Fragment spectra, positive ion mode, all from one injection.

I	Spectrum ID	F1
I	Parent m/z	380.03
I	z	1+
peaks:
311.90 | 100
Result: Likely inorganic or metal-containing ion. A better scan would help confirm this. Estimated probability 0.78. Eluted at 35.1 min. Energy setting: 35.

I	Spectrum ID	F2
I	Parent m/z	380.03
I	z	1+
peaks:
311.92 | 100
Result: Likely inorganic or metal-containing ion. A better scan would help confirm this. Estimated probability 0.78. Eluted at 35.4 min. Energy setting: 35.

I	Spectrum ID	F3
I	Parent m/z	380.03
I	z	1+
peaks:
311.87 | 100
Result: Likely inorganic or metal-containing ion. A better scan would help confirm this. Estimated probability 0.78. Eluted at 35.7 min. Energy setting: 35.

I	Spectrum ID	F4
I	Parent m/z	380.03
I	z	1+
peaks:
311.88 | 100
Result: Likely inorganic or metal-containing ion. A better scan would help confirm this. Estimated probability 0.78. Eluted at 35.0 min. Energy setting: 35.

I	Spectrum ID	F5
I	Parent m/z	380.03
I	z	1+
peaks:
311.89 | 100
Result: Likely inorganic or metal-containing ion. A better scan would help confirm this. Estimated probability 0.78. Eluted at 35.1 min. Energy setting: 35.

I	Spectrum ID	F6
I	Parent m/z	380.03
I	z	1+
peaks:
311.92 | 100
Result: Likely inorganic or metal-containing ion. A better scan would help confirm this. Estimated probability 0.78. Eluted at 35.4 min. Energy setting: 35.

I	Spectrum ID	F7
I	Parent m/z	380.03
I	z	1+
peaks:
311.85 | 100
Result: Likely inorganic or metal-containing ion. A better scan would help confirm this. Estimated probability 0.78. Eluted at 35.6 min. Energy setting: 35.

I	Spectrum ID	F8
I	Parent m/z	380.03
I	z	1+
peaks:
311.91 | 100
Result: Likely inorganic or metal-containing ion. A better scan would help confirm this. Estimated probability 0.78. Eluted at 35.0 min. Energy setting: 35.

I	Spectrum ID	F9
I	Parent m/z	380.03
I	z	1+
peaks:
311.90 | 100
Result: Likely inorganic or metal-containing ion. A better scan would help confirm this. Estimated probability 0.78. Eluted at 35.1 min. Energy setting: 35.

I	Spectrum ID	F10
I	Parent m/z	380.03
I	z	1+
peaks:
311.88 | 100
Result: Likely inorganic or metal-containing ion. Estimated probability 0.80. Eluted at 35.2 min. Energy setting: 35.

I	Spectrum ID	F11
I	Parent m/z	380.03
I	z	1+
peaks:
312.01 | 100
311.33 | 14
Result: Likely inorganic or metal-containing ion. A better scan would help confirm this. Estimated probability 0.78. Eluted at 35.3 min. Energy setting: 35.

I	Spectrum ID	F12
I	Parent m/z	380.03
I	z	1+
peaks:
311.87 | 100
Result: Likely inorganic or metal-containing ion. A better scan would help confirm this. Estimated probability 0.78. Eluted at 35.4 min. Energy setting: 35.

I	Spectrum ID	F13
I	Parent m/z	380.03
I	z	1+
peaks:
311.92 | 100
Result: Likely inorganic or metal-containing ion. A better scan would help confirm this. Estimated probability 0.78. Eluted at 35.7 min. Energy setting: 35.

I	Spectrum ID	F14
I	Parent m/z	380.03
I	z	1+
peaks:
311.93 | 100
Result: Likely inorganic or metal-containing ion. A better scan would help confirm this. Estimated probability 0.78. Eluted at 35.2 min. Energy setting: 35.

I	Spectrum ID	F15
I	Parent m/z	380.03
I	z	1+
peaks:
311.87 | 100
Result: Likely inorganic or metal-containing ion. A better scan would help confirm this. Estimated probability 0.78. Eluted at 35.8 min. Energy setting: 35.

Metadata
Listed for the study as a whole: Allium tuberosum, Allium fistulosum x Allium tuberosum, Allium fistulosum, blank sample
MS platform: LTQ-FT (Thermo Fisher Scientific)
This injection: cultivar: Kinumidori; tissue: leaf; organism: Allium tuberosum
Dataset: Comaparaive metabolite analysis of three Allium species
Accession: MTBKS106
